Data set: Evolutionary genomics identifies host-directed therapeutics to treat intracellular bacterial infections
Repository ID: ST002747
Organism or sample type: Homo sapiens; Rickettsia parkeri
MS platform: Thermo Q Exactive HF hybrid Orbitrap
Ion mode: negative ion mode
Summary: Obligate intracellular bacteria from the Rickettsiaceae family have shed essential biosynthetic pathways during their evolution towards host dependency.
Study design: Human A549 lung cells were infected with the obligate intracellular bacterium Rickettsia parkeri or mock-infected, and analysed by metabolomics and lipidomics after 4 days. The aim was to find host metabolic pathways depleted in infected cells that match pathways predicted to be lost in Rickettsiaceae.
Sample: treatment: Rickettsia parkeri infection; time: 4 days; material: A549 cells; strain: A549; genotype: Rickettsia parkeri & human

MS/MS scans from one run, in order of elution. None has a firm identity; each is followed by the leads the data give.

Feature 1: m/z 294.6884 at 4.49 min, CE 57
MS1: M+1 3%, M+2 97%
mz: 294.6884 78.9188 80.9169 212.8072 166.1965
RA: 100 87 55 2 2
Likely inorganic or metal-containing ion. Confidence 0.65.

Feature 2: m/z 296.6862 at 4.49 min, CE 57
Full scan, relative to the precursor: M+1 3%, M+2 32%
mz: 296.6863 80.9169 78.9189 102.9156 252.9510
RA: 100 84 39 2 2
Likely inorganic or metal-containing ion. Confidence 0.65.

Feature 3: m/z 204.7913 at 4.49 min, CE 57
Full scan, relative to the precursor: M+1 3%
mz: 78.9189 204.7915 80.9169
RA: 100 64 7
Likely inorganic or metal-containing ion. Confidence 0.80.

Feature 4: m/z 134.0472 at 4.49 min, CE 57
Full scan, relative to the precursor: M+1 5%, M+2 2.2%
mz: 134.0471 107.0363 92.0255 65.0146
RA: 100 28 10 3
[M-H]- of C5H5N5, probably Adenine, Nc1nc[nH]c2ncnc1-2. Confidence 0.76.
Candidates for C5H5N5 [M-H]-, with the chance of each: Adenine, Nc1nc[nH]c2ncnc1-2 0.76 | none of these 0.24
Annotated peaks: 134.0471: precursor | 107.0363: C4H3N4- (HCN lost) | 92.0255: C4H2N3- (CH2N2 lost) | 65.0146: C3HN2- (C2H3N3 lost)

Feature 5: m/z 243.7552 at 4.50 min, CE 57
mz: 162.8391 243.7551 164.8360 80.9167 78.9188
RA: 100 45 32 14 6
Likely inorganic or metal-containing ion. Confidence 0.80.

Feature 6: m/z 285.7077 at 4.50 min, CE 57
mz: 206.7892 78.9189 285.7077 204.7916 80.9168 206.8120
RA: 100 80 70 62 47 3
Likely inorganic or metal-containing ion. Confidence 0.80.

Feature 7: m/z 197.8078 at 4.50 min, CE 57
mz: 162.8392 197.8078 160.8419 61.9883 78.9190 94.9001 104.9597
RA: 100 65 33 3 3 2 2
Likely inorganic or metal-containing ion. A better scan would help confirm this. Confidence 0.78.

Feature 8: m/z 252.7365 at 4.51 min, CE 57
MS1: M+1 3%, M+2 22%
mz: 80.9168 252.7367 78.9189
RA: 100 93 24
Likely inorganic or metal-containing ion. Confidence 0.65.

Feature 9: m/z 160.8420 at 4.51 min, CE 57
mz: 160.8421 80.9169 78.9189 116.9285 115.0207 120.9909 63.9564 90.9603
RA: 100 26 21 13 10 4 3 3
Likely inorganic or metal-containing ion. Confidence 0.80.

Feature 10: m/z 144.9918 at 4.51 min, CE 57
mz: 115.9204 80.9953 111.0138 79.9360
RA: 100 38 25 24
Best ion formula, uncertain: C3HF4O2-. Much of the strong signal is not assigned to this ion. The spectrum may be mixed.

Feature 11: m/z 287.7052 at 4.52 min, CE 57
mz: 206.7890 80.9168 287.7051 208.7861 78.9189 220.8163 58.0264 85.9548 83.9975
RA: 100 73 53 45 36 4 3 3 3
Likely inorganic or metal-containing ion. Confidence 0.80.

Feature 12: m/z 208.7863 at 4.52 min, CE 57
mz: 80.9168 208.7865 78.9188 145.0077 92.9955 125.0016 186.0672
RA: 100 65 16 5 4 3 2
Likely inorganic or metal-containing ion. Confidence 0.80.

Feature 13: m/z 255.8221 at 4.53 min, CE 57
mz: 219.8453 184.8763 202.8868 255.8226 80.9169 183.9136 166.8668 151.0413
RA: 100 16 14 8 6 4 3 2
Likely inorganic or metal-containing ion. Confidence 0.80.

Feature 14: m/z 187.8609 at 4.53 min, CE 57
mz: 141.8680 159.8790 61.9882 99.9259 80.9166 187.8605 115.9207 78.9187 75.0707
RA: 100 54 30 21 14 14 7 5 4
Likely inorganic or metal-containing ion. Confidence 0.80.

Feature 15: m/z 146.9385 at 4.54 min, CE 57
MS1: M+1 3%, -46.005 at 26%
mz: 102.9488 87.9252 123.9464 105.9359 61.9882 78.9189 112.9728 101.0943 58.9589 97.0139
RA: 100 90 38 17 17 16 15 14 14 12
Likely inorganic or metal-containing ion. Confidence 0.80.

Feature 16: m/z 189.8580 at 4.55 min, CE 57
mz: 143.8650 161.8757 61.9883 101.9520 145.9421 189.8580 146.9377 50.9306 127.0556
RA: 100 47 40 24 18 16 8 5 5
Likely inorganic or metal-containing ion. Confidence 0.80.

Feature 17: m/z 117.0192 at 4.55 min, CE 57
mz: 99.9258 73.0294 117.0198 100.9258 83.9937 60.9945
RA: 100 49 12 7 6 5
Ion formula C4H5O4-; adduct and structure open. A better scan would help confirm this. The spectrum may be mixed.

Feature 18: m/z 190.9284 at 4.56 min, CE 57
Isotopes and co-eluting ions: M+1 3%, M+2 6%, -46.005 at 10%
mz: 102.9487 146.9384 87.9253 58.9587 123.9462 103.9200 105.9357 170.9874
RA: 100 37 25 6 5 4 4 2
Likely inorganic or metal-containing ion. Confidence 0.80.

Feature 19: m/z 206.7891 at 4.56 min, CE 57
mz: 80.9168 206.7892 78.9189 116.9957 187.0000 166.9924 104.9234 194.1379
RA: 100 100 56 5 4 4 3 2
Likely inorganic or metal-containing ion. Confidence 0.80.

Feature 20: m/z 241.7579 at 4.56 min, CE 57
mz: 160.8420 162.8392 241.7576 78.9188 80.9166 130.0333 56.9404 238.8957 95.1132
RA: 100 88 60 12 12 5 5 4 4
Likely inorganic or metal-containing ion. Confidence 0.80.

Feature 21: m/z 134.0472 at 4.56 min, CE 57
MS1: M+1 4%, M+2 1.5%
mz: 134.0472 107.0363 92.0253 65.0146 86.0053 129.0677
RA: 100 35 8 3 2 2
[M-H]- of C5H5N5, probably Adenine, Nc1nc[nH]c2ncnc1-2. Confidence 0.76.
Candidates for C5H5N5 [M-H]-, with the chance of each: Adenine, Nc1nc[nH]c2ncnc1-2 0.76 | none of these 0.24
Annotated peaks: 134.0472: precursor | 107.0363: C4H3N4- (HCN lost) | 92.0253: C4H2N3- (CH2N2 lost) | 65.0146: C3HN2- (C2H3N3 lost)

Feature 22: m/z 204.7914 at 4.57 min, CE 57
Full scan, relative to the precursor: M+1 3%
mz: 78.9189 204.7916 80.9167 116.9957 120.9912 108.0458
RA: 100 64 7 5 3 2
Likely inorganic or metal-containing ion. Confidence 0.80.

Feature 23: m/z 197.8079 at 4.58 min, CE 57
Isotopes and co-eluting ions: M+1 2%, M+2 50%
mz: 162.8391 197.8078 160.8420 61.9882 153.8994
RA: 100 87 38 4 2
Likely inorganic or metal-containing ion. A better scan would help confirm this. Confidence 0.78.

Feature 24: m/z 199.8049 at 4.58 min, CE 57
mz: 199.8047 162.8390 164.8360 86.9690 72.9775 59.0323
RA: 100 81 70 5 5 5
Likely inorganic or metal-containing ion. Confidence 0.65.

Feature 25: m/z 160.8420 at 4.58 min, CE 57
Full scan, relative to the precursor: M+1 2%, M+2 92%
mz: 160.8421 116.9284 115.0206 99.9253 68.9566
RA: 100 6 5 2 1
Likely inorganic or metal-containing ion. A better scan would help confirm this. Confidence 0.78.
